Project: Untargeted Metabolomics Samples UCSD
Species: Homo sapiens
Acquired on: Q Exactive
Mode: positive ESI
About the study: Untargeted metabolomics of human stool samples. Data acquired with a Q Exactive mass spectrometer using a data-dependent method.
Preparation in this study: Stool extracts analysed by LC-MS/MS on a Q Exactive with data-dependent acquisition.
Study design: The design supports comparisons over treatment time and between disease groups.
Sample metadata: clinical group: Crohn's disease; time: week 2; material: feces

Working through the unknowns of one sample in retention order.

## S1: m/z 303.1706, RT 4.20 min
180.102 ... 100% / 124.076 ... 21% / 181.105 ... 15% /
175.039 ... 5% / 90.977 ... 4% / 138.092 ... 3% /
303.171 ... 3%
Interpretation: Best ion formula, uncertain: C17H23N2O3+. Confidence 0.53.
Peak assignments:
m/z 124.076 C7H10NO+ (C10H13NO2 lost)
m/z 175.039 C10H7O3+ (C7H16N2 lost)
m/z 180.102 C10H14NO2+ (C7H9NO lost)
m/z 303.171 precursor

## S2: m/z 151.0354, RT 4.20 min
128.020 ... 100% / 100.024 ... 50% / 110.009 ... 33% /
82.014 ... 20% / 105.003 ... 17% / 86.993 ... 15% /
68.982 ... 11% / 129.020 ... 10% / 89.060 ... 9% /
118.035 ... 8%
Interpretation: Probably not a sample metabolite as such: magnesium adduct ion, MgC5H7N2O2+. Confidence 0.79.

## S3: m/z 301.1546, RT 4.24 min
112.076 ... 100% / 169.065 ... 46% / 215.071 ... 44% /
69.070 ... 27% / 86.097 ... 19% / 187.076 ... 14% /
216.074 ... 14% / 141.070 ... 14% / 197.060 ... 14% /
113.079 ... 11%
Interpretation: Best ion formula, uncertain: C17H21N2O3+. This scan alone may not settle the call. Confidence 0.73.
Peak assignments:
m/z 69.070 C5H9+
m/z 86.097 C5H12N+
m/z 112.076 C6H10NO+ (C11H11NO2 lost)
m/z 141.070 C11H9+ (C6H12N2O3 lost)
m/z 169.065 C12H9O+ (C5H12N2O2 lost)
m/z 187.076 C12H11O2+ (C5H10N2O lost)
m/z 197.060 C13H9O2+ (C4H12N2O lost)
m/z 215.071 C13H11O3+ (C4H10N2 lost)

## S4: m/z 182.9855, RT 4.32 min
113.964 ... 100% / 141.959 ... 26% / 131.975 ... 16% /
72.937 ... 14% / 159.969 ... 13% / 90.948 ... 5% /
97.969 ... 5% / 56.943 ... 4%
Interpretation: Reads as inorganic or metal-containing ion. Confidence 0.80.

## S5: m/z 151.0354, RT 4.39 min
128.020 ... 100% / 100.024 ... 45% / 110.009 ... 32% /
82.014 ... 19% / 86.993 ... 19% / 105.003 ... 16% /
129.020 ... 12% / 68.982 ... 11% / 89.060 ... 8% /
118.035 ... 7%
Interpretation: Probably not a sample metabolite as such: magnesium adduct ion, MgC5H7N2O2+. Confidence 0.79.

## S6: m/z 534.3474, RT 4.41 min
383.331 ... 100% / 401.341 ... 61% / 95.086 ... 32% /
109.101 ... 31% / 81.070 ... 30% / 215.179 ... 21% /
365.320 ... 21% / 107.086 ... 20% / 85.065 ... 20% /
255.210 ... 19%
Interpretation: Best ion formula, uncertain: C27H52NO7S+. Confidence 0.54.
Peak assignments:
m/z 81.070 C6H9+
m/z 85.065 C5H9O+
m/z 95.086 C7H11+
m/z 107.086 C8H11+
m/z 109.101 C8H13+
m/z 215.179 C16H23+
m/z 255.210 C19H27+

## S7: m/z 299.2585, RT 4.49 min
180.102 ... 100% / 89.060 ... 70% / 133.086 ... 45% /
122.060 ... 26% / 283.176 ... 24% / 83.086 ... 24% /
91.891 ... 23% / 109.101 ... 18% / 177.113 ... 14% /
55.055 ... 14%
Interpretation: Best ion formula, uncertain: C18H35O3+. Confidence 0.84.
Possible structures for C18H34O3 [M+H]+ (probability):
FA 18:1+1O, CCCCCCCCC1OC1CCCCCCCC(=O)O 0.26
methyl 2-tetradecyloxirane-2-carboxylate, CCCCCCCCCCCCCCC1(C(=O)OC)CO1 0.09
something else 0.65
Peak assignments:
m/z 55.055 C4H7+
m/z 83.086 C6H11+
m/z 109.101 C8H13+ (C10H22O3 lost)

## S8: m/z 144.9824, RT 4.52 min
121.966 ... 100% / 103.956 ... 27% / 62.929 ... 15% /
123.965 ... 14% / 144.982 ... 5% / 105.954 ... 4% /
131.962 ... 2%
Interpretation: Reads as inorganic or metal-containing ion. Confidence 0.80.

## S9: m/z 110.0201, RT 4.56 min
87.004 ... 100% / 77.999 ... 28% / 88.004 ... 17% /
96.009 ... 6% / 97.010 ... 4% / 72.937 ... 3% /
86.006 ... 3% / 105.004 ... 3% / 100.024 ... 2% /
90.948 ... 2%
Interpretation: Probably not a sample metabolite as such: magnesium adduct ion, MgC2H4N3O+. This scan alone may not settle the call. Confidence 0.89.

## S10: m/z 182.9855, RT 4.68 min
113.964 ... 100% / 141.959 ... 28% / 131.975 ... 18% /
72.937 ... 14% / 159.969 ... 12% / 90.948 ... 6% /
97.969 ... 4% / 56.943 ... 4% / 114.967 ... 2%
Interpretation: Reads as inorganic or metal-containing ion. Confidence 0.80.

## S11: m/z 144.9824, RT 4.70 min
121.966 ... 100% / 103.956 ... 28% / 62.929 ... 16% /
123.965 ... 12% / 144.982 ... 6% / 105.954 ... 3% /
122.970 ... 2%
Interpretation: Reads as inorganic or metal-containing ion. Confidence 0.80.

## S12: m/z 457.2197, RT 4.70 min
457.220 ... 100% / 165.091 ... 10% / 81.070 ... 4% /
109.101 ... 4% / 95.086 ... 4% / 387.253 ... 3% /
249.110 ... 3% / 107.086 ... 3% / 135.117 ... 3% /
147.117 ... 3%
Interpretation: Best ion formula, uncertain: C24H34NaO7+. Confidence 0.55.
Peak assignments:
m/z 81.070 C6H9+
m/z 95.086 C7H11+
m/z 107.086 C8H11+
m/z 109.101 C8H13+
m/z 135.117 C10H15+
m/z 147.117 C11H15+
m/z 165.091 C10H13O2+
m/z 249.110 C12H18NaO4+
m/z 457.220 precursor

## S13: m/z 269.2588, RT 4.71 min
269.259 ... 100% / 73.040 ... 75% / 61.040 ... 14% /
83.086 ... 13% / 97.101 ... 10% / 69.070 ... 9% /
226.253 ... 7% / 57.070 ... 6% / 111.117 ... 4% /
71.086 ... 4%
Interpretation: Likely formula C16H32N2O ([M+H]+, ion C16H33N2O+). Confidence 0.81.
Peak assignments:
m/z 57.070 C4H9+
m/z 69.070 C5H9+
m/z 71.086 C5H11+ (C11H22N2O lost)
m/z 73.040 C2H5N2O+ (C14H28 lost)
m/z 83.086 C6H11+ (C10H22N2O lost)
m/z 97.101 C7H13+ (C9H20N2O lost)
m/z 111.117 C8H15+ (C8H18N2O lost)
m/z 226.253 C15H32N+ (HNCO lost)
m/z 269.259 precursor

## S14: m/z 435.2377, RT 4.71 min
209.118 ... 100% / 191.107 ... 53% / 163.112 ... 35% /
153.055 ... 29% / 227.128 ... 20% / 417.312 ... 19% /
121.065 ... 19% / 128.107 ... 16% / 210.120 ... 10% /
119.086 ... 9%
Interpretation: Small ions: 163.112 C11H15O+, 153.055 C8H9O3+, 128.107 C7H14NO+, 121.065 C8H9O+, 119.086 C9H11+.

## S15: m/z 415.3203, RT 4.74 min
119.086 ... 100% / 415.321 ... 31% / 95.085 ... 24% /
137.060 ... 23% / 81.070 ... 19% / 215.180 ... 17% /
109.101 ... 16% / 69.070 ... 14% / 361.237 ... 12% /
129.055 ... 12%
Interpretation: Best ion formula, uncertain: C27H43O3+. Confidence 0.55.
Peak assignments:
m/z 69.070 C5H9+
m/z 81.070 C6H9+
m/z 95.085 C7H11+
m/z 109.101 C8H13+
m/z 119.086 C9H11+
m/z 129.055 C6H9O3+
m/z 137.060 C8H9O2+
m/z 215.180 C16H23+
m/z 415.321 precursor

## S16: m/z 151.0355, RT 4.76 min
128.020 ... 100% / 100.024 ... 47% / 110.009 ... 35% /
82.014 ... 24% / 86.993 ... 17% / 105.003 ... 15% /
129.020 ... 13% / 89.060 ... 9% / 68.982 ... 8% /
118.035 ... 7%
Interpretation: Probably not a sample metabolite as such: magnesium adduct ion, MgC5H7N2O2+. Confidence 0.79.

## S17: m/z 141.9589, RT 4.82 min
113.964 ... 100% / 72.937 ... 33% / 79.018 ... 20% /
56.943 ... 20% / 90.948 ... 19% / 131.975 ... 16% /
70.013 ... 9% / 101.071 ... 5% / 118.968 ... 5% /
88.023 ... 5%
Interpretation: Reads as inorganic or metal-containing ion. Confidence 0.80.

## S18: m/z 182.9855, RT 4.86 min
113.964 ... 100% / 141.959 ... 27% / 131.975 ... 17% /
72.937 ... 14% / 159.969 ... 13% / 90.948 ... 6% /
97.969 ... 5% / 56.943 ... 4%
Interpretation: Reads as inorganic or metal-containing ion. Confidence 0.80.

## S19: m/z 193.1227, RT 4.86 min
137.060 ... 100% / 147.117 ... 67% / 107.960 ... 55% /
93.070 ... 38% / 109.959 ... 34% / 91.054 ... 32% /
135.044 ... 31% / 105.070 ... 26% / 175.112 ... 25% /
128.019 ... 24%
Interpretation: Tentatively Senkyunolide A, CCCCC1OC(=O)C2=C1CCC=C2 (C12H16O2, [M+H]+). Confidence 0.53.
Possible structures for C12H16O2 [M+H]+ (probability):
Senkyunolide A, CCCCC1OC(=O)C2=C1CCC=C2 0.53
something else 0.47
Peak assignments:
m/z 91.054 C7H7+ (C5H10O2 lost)
m/z 93.070 C7H9+ (C5H8O2 lost)
m/z 105.070 C8H9+ (C4H8O2 lost)
m/z 135.044 C8H7O2+ (C4H10 lost)
m/z 137.060 C8H9O2+ (C4H8 lost)
m/z 147.117 C11H15+ (CH2O2 lost)
m/z 175.112 C12H15O+ (H2O lost)

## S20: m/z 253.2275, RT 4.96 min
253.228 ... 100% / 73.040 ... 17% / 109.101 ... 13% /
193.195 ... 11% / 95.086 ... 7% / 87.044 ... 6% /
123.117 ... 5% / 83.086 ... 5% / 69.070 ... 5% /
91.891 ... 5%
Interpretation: Best ion formula, uncertain: C15H29N2O+. Confidence 0.80.
Peak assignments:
m/z 69.070 C5H9+ (C10H20N2O lost)
m/z 73.040 C2H5N2O+ (C13H24 lost)
m/z 83.086 C6H11+ (C9H18N2O lost)
m/z 95.086 C7H11+ (C8H18N2O lost)
m/z 109.101 C8H13+ (C7H16N2O lost)
m/z 123.117 C9H15+ (C6H14N2O lost)
m/z 193.195 C14H25+ (CH4N2O lost)
m/z 253.228 precursor

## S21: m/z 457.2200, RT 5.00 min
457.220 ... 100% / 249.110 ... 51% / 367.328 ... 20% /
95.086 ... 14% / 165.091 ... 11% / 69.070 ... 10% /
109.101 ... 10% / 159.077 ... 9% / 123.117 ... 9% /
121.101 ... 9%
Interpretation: Best ion formula, uncertain: C24H34NaO7+. Confidence 0.53.
Peak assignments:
m/z 69.070 C5H9+
m/z 95.086 C7H11+
m/z 109.101 C8H13+
m/z 121.101 C9H13+
m/z 123.117 C9H15+
m/z 165.091 C10H13O2+
m/z 249.110 C12H18NaO4+
m/z 457.220 precursor

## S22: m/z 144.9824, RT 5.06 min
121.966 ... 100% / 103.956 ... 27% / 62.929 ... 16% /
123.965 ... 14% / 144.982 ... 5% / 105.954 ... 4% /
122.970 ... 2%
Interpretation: Reads as inorganic or metal-containing ion. Confidence 0.80.

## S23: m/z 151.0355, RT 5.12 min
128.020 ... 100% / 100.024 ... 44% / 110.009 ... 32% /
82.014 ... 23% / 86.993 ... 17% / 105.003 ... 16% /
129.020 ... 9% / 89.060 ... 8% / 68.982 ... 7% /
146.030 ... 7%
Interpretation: Probably not a sample metabolite as such: magnesium adduct ion, MgC5H7N2O2+. Confidence 0.79.

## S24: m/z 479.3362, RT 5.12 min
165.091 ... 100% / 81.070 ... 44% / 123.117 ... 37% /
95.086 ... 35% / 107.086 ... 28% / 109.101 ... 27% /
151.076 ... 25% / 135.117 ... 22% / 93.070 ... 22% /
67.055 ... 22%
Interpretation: Likely formula C28H46O6 ([M+H]+, ion C28H47O6+). Confidence 0.78.
Peak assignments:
m/z 67.055 C5H7+
m/z 81.070 C6H9+
m/z 93.070 C7H9+
m/z 95.086 C7H11+
m/z 107.086 C8H11+
m/z 109.101 C8H13+
m/z 123.117 C9H15+
m/z 135.117 C10H15+
m/z 151.076 C9H11O2+
m/z 165.091 C10H13O2+

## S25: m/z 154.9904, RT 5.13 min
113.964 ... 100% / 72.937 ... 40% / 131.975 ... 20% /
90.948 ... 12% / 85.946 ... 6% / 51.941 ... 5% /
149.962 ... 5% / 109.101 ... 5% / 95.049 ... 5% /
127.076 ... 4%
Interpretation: Reads as inorganic or metal-containing ion. Confidence 0.80.

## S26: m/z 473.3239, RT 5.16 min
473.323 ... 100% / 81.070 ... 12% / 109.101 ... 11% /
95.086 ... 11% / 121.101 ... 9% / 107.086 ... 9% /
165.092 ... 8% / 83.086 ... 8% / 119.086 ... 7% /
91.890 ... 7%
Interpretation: Likely formula C27H46O5 ([M+Na]+, ion C27H46NaO5+). This scan alone may not settle the call. Confidence 0.85.
Peak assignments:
m/z 81.070 C6H9+
m/z 83.086 C6H11+
m/z 95.086 C7H11+
m/z 107.086 C8H11+
m/z 109.101 C8H13+
m/z 119.086 C9H11+
m/z 121.101 C9H13+
m/z 165.092 C10H13O2+
m/z 473.323 precursor

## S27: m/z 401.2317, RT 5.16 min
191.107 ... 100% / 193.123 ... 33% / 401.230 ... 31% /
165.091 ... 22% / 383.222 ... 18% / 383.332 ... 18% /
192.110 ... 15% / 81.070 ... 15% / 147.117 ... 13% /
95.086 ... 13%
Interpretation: Best ion formula, uncertain: C24H33O5+. Confidence 0.59.
Peak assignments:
m/z 81.070 C6H9+
m/z 95.086 C7H11+
m/z 147.117 C11H15+
m/z 165.091 C10H13O2+
m/z 191.107 C12H15O2+
m/z 193.123 C12H17O2+
m/z 383.222 C24H31O4+ (H2O lost)
m/z 401.230 precursor

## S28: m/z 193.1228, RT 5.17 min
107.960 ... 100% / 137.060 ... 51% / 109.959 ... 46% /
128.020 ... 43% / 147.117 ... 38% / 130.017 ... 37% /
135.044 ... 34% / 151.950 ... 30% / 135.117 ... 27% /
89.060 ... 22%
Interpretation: Best ion formula, uncertain: C12H17O2+. Much of the strong signal is not assigned to this ion.

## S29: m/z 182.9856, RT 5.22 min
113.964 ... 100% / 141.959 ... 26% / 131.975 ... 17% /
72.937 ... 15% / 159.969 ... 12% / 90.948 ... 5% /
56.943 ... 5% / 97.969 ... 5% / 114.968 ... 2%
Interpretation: Reads as inorganic or metal-containing ion. Confidence 0.80.

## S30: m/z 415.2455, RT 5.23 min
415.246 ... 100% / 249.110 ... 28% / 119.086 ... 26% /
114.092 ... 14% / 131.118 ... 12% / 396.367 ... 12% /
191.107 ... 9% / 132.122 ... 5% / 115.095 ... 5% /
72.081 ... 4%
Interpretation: Small ions: 131.118 C6H15N2O+, 119.086 C9H11+, 114.092 C6H12NO+, 72.081 C4H10N+.

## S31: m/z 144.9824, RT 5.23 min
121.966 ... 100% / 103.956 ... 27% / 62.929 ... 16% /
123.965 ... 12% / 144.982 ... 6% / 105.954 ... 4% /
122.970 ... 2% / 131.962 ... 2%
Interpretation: Reads as inorganic or metal-containing ion. Confidence 0.80.

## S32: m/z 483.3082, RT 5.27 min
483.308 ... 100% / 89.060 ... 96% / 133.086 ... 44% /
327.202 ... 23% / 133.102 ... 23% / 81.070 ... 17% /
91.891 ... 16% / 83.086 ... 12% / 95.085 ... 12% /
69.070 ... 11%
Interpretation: Best ion formula, uncertain: C28H44NaO5+. This scan alone may not settle the call. Confidence 0.66.
Peak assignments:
m/z 69.070 C5H9+
m/z 81.070 C6H9+
m/z 83.086 C6H11+
m/z 95.085 C7H11+
m/z 133.102 C10H13+
m/z 483.308 precursor

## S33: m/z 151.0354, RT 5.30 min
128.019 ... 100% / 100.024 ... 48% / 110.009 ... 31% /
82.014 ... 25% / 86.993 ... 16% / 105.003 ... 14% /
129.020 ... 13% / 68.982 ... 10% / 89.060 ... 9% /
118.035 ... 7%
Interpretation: Probably not a sample metabolite as such: magnesium adduct ion, MgC5H7N2O2+. Confidence 0.79.

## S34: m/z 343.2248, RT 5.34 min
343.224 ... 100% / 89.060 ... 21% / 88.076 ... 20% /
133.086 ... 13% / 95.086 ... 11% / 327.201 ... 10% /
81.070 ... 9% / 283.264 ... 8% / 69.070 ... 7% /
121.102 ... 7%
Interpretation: Best ion formula, uncertain: C20H32NaO3+. Confidence 0.55.
Possible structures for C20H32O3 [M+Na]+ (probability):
vigulariol, C=C1CCC(C(C)C)C2C1C1CC(C)(O)C3CCC(C)(O3)C2O1 0.10
something else 0.90
Peak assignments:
m/z 69.070 C5H9+
m/z 81.070 C6H9+
m/z 95.086 C7H11+
m/z 121.102 C9H13+
m/z 343.224 precursor
